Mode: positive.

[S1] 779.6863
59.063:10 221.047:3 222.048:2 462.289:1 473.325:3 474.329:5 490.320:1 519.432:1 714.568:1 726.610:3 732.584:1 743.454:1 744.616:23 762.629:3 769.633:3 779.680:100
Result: Best ion formula, uncertain: C47H91N2O6+. Another ion of the same compound would help confirm this. Eluted at 9.5 min.

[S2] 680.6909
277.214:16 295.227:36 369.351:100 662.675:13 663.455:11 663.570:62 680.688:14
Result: C44H90NO3+; most likely C44H89NO3 as [M+H]+. No structure assigned. Eluted at 9.4 min.

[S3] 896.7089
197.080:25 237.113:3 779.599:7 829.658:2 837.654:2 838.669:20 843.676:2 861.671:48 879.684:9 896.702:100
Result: Mass differences fit NH3 to 879.684, H2O + NH3 to 861.671. Eluted at 8.5 min.

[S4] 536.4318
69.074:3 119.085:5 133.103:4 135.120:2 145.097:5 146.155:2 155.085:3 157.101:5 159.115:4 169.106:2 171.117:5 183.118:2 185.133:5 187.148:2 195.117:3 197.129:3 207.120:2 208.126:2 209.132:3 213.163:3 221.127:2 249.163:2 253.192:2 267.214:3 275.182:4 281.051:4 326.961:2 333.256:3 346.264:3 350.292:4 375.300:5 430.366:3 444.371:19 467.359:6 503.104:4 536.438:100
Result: Low-mass fragments fit 171.117 C13H15+, 157.101 C12H13+, 155.085 C12H11+, 146.155 C8H20NO+, 145.097 C6H13N2O2+, 119.085 C9H11+. Eluted at 9.4 min.

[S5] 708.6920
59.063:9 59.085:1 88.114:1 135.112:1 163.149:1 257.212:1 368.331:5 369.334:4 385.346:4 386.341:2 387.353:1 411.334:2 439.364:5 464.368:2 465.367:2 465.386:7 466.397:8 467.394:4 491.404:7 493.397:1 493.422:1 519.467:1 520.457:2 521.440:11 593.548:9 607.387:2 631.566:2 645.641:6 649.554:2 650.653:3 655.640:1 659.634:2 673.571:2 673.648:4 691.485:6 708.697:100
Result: Low-mass fragments fit 135.112 C5H15N2O2+, 59.085 C4H11+. Eluted at 8.6 min.

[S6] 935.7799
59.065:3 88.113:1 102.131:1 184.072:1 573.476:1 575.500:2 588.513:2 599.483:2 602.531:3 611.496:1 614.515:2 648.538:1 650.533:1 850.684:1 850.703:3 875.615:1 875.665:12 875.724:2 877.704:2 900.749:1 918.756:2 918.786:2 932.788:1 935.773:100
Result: Mass differences fit NH3 to 918.756. Low-mass fragments fit 88.113 C5H14N+. Eluted at 10.0 min.

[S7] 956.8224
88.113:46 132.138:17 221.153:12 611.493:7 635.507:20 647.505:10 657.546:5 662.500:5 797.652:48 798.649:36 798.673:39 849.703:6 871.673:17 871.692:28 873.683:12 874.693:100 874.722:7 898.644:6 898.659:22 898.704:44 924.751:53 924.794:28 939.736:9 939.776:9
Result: Mass differences fit CH4O to 924.794. Low-mass fragments fit 132.138 C7H18NO+, 88.113 C5H14N+. Eluted at 9.8 min.

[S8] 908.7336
88.114:7 184.073:2[C9H12O4+•] 337.272:1[C21H37O3+] 573.492:1 579.540:1 587.465:1[C37H63O5+] 597.482:19 599.502:15[C39H67O4+] 601.514:2[C39H69O4+] 611.463:2[C39H63O5+] 613.480:1[C39H65O5+] 621.484:1[C41H65O4+] 623.496:2 649.508:2 823.663:1[C56H87O4+] 873.707:1 891.703:9[C57H95O7+] 908.737:100[C57H98NO7+ (precursor)]
Result: Ion formula C57H98NO7+; adduct and structure open. Class: Glycerolipids. (p = 0.98). Eluted at 9.3 min.

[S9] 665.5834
147.117:6[C11H15+] 183.141:7 243.204:7 259.246:7 278.221:4 279.232:12[C18H31O2+] 297.243:24[C18H33O3+] 313.262:5 313.297:7 369.351:100[C27H45+] 370.359:5 371.359:5 383.344:7 630.547:16 647.636:12 647.689:5 648.523:5 648.684:8 665.584:47[C45H77O3+ (precursor)]
Result: Likely the lipid CE 18:2;O (C45H76O3, [M+H]+). (p = 0.76). Eluted at 9.6 min.

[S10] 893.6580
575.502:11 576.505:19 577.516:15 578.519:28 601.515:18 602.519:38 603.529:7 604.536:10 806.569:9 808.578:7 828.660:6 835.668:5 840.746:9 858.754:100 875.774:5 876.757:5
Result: Ion formula C57H90NaO6+; adduct and structure open. Another ion of the same compound would help confirm this. Eluted at 9.4 min.

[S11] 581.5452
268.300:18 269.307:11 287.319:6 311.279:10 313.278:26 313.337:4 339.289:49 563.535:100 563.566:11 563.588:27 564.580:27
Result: Reads as inorganic or metal-containing ion. (p = 0.80). Eluted at 8.5 min.

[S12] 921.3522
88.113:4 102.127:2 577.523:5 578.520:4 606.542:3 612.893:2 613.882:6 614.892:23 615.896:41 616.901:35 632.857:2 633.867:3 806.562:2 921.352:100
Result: Low-mass fragments fit 102.127 C6H16N+, 88.113 C5H14N+. Eluted at 10.4 min.

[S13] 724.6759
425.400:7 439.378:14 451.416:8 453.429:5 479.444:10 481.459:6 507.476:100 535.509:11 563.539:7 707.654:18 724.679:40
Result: Mass differences fit NH3 to 707.654. Candidate ion formulas, none certain: C45H90NO5+, score 0.74. The first would be C45H86O5 as [M+NH4]+. Assuming C45H90NO5+: fragments: 707.654 C45H87O5+, 563.539 C37H71O3+, 535.509 C35H67O3+, 507.476 C33H63O3+, 481.459 C31H61O3+, 479.444 C31H59O3+, 453.429 C29H57O3+, 451.416 C29H55O3+, 439.378 C27H51O4+, 425.400 C27H53O3+. Eluted at 9.9 min.

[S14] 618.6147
250.251:18 252.269:4[C17H34N+] 264.268:31[C18H34N+] 268.260:4 282.280:5[C18H36NO+] 368.388:2[C24H50NO+] 487.313:2 559.162:3 588.611:1[C40H78NO+] 600.608:11[C41H78NO+] 618.613:100[C41H80NO2+ (precursor)]
Result: Ion formula C41H80NO2+; adduct and structure open. Class: Sphingolipids. A better scan would help confirm this. (p = 0.96). Eluted at 8.7 min.

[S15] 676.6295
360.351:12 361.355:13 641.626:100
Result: Reads as inorganic or metal-containing ion. (p = 0.80). Eluted at 9.2 min.

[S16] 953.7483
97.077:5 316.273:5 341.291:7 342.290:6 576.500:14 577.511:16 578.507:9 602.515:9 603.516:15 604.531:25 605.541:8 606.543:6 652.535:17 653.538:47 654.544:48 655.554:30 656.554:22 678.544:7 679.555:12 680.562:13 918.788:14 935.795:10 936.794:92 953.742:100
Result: Ion formula C61H102NaO6+; adduct and structure open. Another ion of the same compound would help confirm this. Eluted at 10.3 min.

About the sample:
Source: Homo sapiens
Method: positive mode
Clinical group: Sudden Infant Death Syndrome
Material: postmortem serum
Data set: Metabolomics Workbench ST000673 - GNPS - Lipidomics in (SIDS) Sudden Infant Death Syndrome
